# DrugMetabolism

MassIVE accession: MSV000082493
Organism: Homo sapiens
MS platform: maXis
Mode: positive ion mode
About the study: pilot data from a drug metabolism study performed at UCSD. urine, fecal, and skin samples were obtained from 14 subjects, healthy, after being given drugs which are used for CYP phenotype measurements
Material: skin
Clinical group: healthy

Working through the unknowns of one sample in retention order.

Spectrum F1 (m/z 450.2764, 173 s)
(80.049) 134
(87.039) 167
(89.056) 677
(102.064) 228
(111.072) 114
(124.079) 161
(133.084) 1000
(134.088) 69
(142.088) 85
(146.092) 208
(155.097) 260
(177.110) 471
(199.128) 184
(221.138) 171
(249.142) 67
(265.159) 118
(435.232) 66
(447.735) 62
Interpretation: Small ions: 102.064 C3H8N3O+, 80.049 C5H6N+. No confident formula. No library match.

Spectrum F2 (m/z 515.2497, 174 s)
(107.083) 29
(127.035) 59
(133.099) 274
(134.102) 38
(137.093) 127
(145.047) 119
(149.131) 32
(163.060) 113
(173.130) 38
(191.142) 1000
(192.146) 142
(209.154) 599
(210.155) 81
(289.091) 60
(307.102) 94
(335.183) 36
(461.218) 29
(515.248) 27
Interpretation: Ion C25H39O11+, likely [M+H]+ of C25H38O11; structure open.
Fragment ions: m/z 133.099 C10H13+; m/z 145.047 C6H9O4+; m/z 163.060 C6H11O5+; m/z 191.142 C13H19O+; m/z 209.154 C13H21O2+; m/z 289.091 C12H17O8+; m/z 307.102 C12H19O9+; m/z 515.248 precursor
Candidates for C25H38O11 [M+H]+, with the chance of each: 0.09 CC1=CC(=O)CC(C)(C)C1C=CC(C)OC1OC(CO)C(O)C(OC(=O)CC(C)(O)CC(=O)O)C1O (in silico); 0.09 CC1=CC(=O)CC(C)(C)C1C=CC(C)OC1OC(COC(=O)CC(C)(O)CC(=O)O)C(O)C(O)C1O (in silico); 0.82 not listed

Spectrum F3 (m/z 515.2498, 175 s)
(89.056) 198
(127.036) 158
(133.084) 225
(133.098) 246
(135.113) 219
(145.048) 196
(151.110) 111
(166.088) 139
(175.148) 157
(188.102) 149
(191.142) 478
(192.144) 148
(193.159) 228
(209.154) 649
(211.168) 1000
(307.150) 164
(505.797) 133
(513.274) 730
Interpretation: Ion formula probably C25H39O11+.
Fragment ions: m/z 133.084 C6H13O3+; m/z 145.048 C6H9O4+; m/z 151.110 C10H15O+; m/z 175.148 C13H19+; m/z 191.142 C13H19O+; m/z 193.159 C13H21O+; m/z 209.154 C13H21O2+; m/z 211.168 C13H23O2+; m/z 307.150 C17H23O5+
